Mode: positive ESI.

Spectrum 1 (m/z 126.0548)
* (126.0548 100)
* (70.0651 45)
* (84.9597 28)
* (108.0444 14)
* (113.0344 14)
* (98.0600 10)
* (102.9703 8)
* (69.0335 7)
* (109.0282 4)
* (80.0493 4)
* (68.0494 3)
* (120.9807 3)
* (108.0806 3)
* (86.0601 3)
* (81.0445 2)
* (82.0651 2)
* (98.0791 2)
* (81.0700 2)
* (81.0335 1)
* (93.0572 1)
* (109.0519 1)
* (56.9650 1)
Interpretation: Likely formula C6H7NO2 ([M+H]+, ion C6H8NO2+). (p = 0.72). RT 0.4 min.
Peak formulas, by exact mass: 68.0494 C4H6N+ loss of C2H2O2 | 69.0335 C4H5O+ loss of C2H3NO | 70.0651 C4H8N+ loss of C2O2 | 80.0493 C5H6N+ loss of CH2O2 | 98.0600 C5H8NO+ loss of CO | 108.0444 C6H6NO+ loss of H2O | 109.0282 C6H5O2+ loss of NH3 | 126.0548 C6H8NO2+ (precursor)

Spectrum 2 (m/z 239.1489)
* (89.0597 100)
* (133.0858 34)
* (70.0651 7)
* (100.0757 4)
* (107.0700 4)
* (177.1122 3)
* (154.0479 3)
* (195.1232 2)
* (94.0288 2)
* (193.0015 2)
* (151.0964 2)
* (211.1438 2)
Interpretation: Likely pentaethylene glycol, OCCOCCOCCOCCOCCO (C10H22O6, [M+H]+). Class: Organooxygen compounds. (p = 0.88). RT 0.4 min.
Peak formulas, by exact mass: 89.0597 C4H9O2+ | 133.0858 C6H13O3+
Ranked candidates for C10H22O6 [M+H]+: pentaethylene glycol, OCCOCCOCCOCCOCCO (0.88) | none of these (0.12)

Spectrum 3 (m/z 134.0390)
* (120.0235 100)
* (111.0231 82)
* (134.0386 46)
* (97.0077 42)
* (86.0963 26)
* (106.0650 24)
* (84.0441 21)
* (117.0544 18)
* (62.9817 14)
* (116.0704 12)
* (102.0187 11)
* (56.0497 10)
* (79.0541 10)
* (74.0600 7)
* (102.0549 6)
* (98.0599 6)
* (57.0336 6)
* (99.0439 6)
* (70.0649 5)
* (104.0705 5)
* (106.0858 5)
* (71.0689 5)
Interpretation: Small ions: 74.0600 C3H8NO+, 57.0336 C3H5O+, 56.0497 C3H6N+. RT 0.4 min.

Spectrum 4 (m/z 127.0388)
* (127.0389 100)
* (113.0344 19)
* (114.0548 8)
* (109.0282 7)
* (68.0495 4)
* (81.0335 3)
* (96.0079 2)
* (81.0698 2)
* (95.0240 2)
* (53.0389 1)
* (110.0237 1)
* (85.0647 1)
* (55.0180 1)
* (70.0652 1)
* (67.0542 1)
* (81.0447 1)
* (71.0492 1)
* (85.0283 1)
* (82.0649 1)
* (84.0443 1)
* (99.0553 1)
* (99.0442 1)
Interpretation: The ion is C6H7O3+. This scan alone may not settle the call. RT 0.4 min.

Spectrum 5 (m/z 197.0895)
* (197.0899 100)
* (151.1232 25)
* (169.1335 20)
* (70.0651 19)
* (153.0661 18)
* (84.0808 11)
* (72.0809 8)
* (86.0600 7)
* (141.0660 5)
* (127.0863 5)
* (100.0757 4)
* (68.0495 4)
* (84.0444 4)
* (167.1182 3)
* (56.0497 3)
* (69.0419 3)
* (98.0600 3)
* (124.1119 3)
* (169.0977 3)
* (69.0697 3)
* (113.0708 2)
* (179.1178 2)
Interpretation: The ion is C7H14N2NaO3+. Another ion of the same compound would help confirm this. (p = 0.97). RT 0.4 min.
Peak formulas, by exact mass: 56.0497 C3H6N+ | 68.0495 C4H6N+ | 69.0697 C5H9+ | 70.0651 C4H8N+ | 72.0809 C4H10N+ | 84.0444 C4H6NO+ | 84.0808 C5H10N+ | 86.0600 C4H8NO+ | 98.0600 C5H8NO+ loss of C2H6NNaO2 | 100.0757 C5H10NO+ loss of C2H4NNaO2 | 113.0708 C5H9N2O+ loss of C2H5NaO2 | 127.0863 C6H11N2O+ loss of CH3NaO2 | 141.0660 C6H9N2O2+ loss of CH5NaO | 197.0899 C7H14N2NaO3+ (precursor)

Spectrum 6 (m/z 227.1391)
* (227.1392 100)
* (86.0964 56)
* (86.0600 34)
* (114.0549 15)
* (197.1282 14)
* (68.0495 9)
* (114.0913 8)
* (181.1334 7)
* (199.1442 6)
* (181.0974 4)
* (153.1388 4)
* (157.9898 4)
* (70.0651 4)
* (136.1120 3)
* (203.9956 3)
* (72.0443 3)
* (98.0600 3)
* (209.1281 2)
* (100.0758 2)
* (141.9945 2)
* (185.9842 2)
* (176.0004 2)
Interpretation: Tentatively cyclo(L-Leu-L-4-Hyp), CC(C)CC1NC(=O)C2CC(O)CN2C1=O or a related isomer (C11H18N2O3, [M+H]+). Class: Carboxylic acids and derivatives. (p = 0.68). RT 0.4 min.
Peak formulas, by exact mass: 68.0495 C4H6N+ | 70.0651 C4H8N+ | 72.0443 C3H6NO+ | 86.0600 C4H8NO+ | 86.0964 C5H12N+ | 98.0600 C5H8NO+ | 100.0758 C5H10NO+ | 114.0549 C5H8NO2+ | 114.0913 C6H12NO+ | 136.1120 C9H14N+ loss of C2H5NO3 | 153.1388 C9H17N2+ loss of C2H2O3 | 181.0974 C9H13N2O2+ loss of C2H6O | 181.1334 C10H17N2O+ loss of CH2O2 | 197.1282 C10H17N2O2+ loss of CH2O | 199.1442 C10H19N2O2+ loss of CO | 209.1281 C11H17N2O2+ loss of H2O | 227.1392 C11H19N2O3+ (precursor)
Ranked candidates for C11H18N2O3 [M+H]+: cyclo(L-Leu-L-4-Hyp), CC(C)CC1NC(=O)C2CC(O)CN2C1=O (0.20) | CC(C)CC1NC(=O)C2C(O)CCN2C1=O (0.20) | CCC(C)C1NC(=O)C2C(O)CCN2C1=O (0.05) | CCC(C)C1NC(=O)C2CCC(O)N2C1=O (0.04) | CC(C)CC1N=C(O)C2CCC(O)N2C1=O (0.03) | none of these (0.48)

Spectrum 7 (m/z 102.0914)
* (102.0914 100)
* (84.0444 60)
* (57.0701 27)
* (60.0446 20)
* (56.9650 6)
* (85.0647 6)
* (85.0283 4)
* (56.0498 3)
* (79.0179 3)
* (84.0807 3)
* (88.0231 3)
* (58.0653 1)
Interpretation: The ion is C5H12NO+. RT 0.4 min.

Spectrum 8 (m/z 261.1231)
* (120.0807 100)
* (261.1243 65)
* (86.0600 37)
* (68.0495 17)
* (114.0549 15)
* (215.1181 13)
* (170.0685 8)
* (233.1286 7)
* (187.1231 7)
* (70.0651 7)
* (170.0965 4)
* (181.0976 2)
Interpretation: Likely cyclo(-L-Phe-D-6-Hyp), O=C1C(Cc2ccccc2)N=C(O)C2(O)CCCN12 or a close isomer (C14H16N2O3, [M+H]+). Class: Carboxylic acids and derivatives. (p = 0.73). RT 0.4 min.
Peak formulas, by exact mass: 68.0495 C4H6N+ | 70.0651 C4H8N+ | 86.0600 C4H8NO+ | 114.0549 C5H8NO2+ | 120.0807 C8H10N+ | 187.1231 C12H15N2+ loss of C2H2O3 | 215.1181 C13H15N2O+ loss of CH2O2 | 233.1286 C13H17N2O2+ loss of CO | 261.1243 C14H17N2O3+ (precursor)
Ranked candidates for C14H16N2O3 [M+H]+: cyclo(Phe-4-Hyp), O=C1C(Cc2ccccc2)N=C(O)C2CC(O)CN12 (0.30) | cyclo(-L-Phe-D-6-Hyp), O=C1C(Cc2ccccc2)N=C(O)C2(O)CCCN12 (0.22) | O=C1NC(Cc2ccccc2)C(=O)N2CCC(O)C12 (0.08) | 3S-hydroxylcyclo(S-Pro-S-Phe), O=C1NC(Cc2ccccc2)C(=O)N2C(O)CCC12 (0.06) | none of these (0.34)

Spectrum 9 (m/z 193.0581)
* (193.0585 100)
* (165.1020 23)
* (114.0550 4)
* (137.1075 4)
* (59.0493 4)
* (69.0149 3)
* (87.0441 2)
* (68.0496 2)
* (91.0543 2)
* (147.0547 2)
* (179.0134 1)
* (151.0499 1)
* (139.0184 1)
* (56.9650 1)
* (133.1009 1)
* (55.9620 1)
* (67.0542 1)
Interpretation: The ion is C7H10N2NaO3+. Another ion of the same compound would help confirm this. RT 0.4 min.

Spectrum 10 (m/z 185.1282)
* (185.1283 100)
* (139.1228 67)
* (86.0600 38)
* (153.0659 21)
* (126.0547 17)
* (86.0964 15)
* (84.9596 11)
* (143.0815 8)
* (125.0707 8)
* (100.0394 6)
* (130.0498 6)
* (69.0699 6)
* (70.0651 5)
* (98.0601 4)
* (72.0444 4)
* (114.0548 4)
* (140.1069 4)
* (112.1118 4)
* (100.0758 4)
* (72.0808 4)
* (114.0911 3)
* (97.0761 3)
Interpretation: Tentative composition C9H17N2O2+. (p = 0.87). RT 0.5 min.
Peak formulas, by exact mass: 69.0699 C5H9+ | 70.0651 C4H8N+ | 72.0444 C3H6NO+ | 72.0808 C4H10N+ | 86.0600 C4H8NO+ loss of C5H9NO | 86.0964 C5H12N+ loss of C4H5NO2 | 97.0761 C5H9N2+ loss of C4H8O2 | 98.0601 C5H8NO+ loss of C4H9NO | 100.0394 C4H6NO2+ loss of C5H11N | 100.0758 C5H10NO+ loss of C4H7NO | 112.1118 C7H14N+ loss of C2H3NO2 | 114.0548 C5H8NO2+ loss of C4H9N | 114.0911 C6H12NO+ loss of C3H5NO | 125.0707 C6H9N2O+ loss of C3H8O | 126.0547 C6H8NO2+ loss of C3H9N | 139.1228 C8H15N2+ loss of CH2O2 | 140.1069 C8H14NO+ loss of CH3NO | 143.0815 C6H11N2O2+ loss of C3H6 | 185.1283 C9H17N2O2+ (precursor)

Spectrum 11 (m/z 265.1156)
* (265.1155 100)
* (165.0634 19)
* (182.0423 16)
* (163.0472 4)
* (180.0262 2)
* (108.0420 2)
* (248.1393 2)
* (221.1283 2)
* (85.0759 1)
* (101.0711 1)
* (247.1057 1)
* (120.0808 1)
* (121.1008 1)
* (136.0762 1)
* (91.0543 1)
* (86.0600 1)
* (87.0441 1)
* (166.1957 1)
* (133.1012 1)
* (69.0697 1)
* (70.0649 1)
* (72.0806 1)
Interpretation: Likely formula C11H18N2O4 ([M+Na]+, ion C11H18N2NaO4+). (p = 0.75). RT 0.5 min.
Peak formulas, by exact mass: 85.0759 C4H9N2+ | 86.0600 C4H8NO+ | 91.0543 C7H7+ | 101.0711 C4H9N2O+ | 108.0420 C4H7NNaO+ | 120.0808 C8H10N+ | 121.1008 C9H13+ | 136.0762 C8H10NO+ | 163.0472 C6H8N2NaO2+ | 165.0634 C6H10N2NaO2+ | 180.0262 C6H7NNaO4+ loss of C5H11N | 182.0423 C6H9NNaO4+ loss of C5H9N | 247.1057 C11H16N2NaO3+ loss of H2O | 265.1155 C11H18N2NaO4+ (precursor)

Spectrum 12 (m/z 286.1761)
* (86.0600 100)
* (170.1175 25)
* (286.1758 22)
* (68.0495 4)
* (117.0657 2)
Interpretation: Tentative composition C13H24N3O4+. (p = 0.51). RT 0.5 min.
Peak formulas, by exact mass: 86.0600 C4H8NO+ | 170.1175 C9H16NO2+ | 286.1758 C13H24N3O4+ (precursor)

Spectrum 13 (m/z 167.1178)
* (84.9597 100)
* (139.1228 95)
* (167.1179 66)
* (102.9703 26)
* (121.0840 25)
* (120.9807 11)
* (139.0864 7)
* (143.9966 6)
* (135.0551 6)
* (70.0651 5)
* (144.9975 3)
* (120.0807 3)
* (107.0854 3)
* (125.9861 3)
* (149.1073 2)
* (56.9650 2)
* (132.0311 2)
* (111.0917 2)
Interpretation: Tentative composition C9H15N2O+. Much of the strong signal is not assigned to this ion. RT 0.5 min.

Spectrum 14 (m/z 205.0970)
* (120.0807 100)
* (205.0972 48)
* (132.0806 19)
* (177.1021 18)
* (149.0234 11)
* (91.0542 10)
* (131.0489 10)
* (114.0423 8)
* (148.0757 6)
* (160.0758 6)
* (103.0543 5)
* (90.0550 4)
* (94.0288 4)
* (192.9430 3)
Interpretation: Tentatively O=C1CNC(=O)C(Cc2ccccc2)N1 or a related isomer (C11H12N2O2, [M+H]+). Class: Carboxylic acids and derivatives. (p = 0.57). RT 0.5 min.
Peak formulas, by exact mass: 90.0550 C3H8NO2+ | 91.0542 C7H7+ | 103.0543 C8H7+ | 120.0807 C8H10N+ loss of C3H3NO2 | 131.0489 C9H7O+ loss of C2H6N2O | 132.0806 C9H10N+ loss of C2H3NO2 | 148.0757 C9H10NO+ loss of C2H3NO | 160.0758 C10H10NO+ loss of CH3NO | 177.1021 C10H13N2O+ loss of CO | 205.0972 C11H13N2O2+ (precursor)
Ranked candidates for C11H12N2O2 [M+H]+: O=C1CNC(=O)C(Cc2ccccc2)N1 (0.57) | none of these (0.43)

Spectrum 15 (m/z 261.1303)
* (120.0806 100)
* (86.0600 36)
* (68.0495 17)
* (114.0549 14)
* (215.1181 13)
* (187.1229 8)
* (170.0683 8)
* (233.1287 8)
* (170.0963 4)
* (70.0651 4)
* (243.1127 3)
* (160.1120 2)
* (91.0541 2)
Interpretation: Small ions: 120.0806 C8H10N+, 114.0549 C5H8NO2+, 86.0600 C4H8NO+, 68.0495 C4H6N+. RT 0.5 min.

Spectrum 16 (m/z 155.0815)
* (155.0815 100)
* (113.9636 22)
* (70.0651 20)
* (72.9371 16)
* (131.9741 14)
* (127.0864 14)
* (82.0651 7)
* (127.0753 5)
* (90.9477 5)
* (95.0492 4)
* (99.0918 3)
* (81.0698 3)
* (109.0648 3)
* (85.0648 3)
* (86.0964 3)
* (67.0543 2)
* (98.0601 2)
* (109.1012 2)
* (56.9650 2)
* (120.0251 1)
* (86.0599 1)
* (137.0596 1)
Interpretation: The ion is C7H11N2O2+. May be an in-source fragment. RT 0.6 min.

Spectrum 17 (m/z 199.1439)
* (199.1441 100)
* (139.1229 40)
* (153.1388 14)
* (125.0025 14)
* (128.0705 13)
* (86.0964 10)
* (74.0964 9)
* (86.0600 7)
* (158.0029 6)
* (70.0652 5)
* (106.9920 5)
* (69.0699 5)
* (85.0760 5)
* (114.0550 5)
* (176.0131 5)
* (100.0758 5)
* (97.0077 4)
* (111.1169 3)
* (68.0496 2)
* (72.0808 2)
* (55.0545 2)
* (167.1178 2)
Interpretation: Tentative composition C10H19N2O2+. (p = 0.59). RT 0.6 min.
Peak formulas, by exact mass: 55.0545 C4H7+ | 68.0496 C4H6N+ | 69.0699 C5H9+ | 70.0652 C4H8N+ | 72.0808 C4H10N+ | 74.0964 C4H12N+ | 85.0760 C4H9N2+ | 86.0600 C4H8NO+ | 86.0964 C5H12N+ | 100.0758 C5H10NO+ loss of C5H9NO | 111.1169 C8H15+ loss of C2H4N2O2 | 114.0550 C5H8NO2+ loss of C5H11N | 128.0705 C6H10NO2+ loss of C4H9N | 139.1229 C8H15N2+ loss of C2H4O2 | 153.1388 C9H17N2+ loss of CH2O2 | 167.1178 C9H15N2O+ loss of CH4O | 199.1441 C10H19N2O2+ (precursor)

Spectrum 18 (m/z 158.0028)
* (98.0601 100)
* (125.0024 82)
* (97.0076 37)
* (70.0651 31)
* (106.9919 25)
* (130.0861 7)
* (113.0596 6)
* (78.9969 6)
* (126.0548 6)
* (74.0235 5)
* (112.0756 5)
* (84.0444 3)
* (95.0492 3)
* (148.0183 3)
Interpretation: Unknown. RT 0.6 min.

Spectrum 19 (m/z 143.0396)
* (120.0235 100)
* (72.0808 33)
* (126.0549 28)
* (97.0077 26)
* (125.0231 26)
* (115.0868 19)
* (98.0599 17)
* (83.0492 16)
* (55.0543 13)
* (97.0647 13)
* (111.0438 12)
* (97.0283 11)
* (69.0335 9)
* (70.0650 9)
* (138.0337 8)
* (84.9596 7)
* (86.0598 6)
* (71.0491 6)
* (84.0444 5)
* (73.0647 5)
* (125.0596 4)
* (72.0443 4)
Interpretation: Small ions: 83.0492 C5H7O+, 71.0491 C4H7O+, 70.0650 C4H8N+, 69.0335 C4H5O+. RT 0.7 min.

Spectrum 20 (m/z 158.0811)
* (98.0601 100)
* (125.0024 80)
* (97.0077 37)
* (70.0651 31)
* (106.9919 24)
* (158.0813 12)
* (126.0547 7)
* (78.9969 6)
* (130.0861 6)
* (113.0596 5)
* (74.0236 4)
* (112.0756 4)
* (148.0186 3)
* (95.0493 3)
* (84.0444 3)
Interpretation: The ion is C7H12NO3+. RT 0.7 min.

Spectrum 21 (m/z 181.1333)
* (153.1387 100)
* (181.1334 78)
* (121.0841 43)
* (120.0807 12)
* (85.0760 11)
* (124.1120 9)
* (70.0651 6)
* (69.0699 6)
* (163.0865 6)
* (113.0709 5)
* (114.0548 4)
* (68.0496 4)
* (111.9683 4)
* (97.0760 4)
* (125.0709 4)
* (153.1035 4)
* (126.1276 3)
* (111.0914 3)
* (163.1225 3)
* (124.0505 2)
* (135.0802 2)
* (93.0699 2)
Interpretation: Tentative composition C10H17N2O+. (p = 0.59). RT 0.7 min.
Peak formulas, by exact mass: 68.0496 C4H6N+ | 69.0699 C5H9+ | 70.0651 C4H8N+ | 85.0760 C4H9N2+ loss of C6H8O | 113.0709 C5H9N2O+ loss of C5H8 | 120.0807 C8H10N+ loss of C2H7NO | 124.1120 C8H14N+ loss of C2H3NO | 153.1387 C9H17N2+ loss of CO | 181.1334 C10H17N2O+ (precursor)

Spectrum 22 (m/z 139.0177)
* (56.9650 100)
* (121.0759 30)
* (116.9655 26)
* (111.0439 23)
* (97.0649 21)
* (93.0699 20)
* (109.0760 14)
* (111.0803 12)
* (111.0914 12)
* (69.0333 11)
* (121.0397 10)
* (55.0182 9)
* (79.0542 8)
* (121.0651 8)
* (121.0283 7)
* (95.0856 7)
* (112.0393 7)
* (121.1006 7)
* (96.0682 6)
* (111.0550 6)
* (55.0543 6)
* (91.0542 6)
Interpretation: Likely inorganic or metal-containing ion. This scan alone may not settle the call. (p = 0.76). RT 0.8 min.

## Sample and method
Species: Labrenzia alba
MS platform: Q Exactive Plus
Preparation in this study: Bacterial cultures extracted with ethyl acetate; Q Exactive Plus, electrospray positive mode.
Extract: ethyl acetate
Method: Q Exactive Plus, positive ESI
Material: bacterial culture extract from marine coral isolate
Project: 18 Bacterial Strains 03092020
Accession: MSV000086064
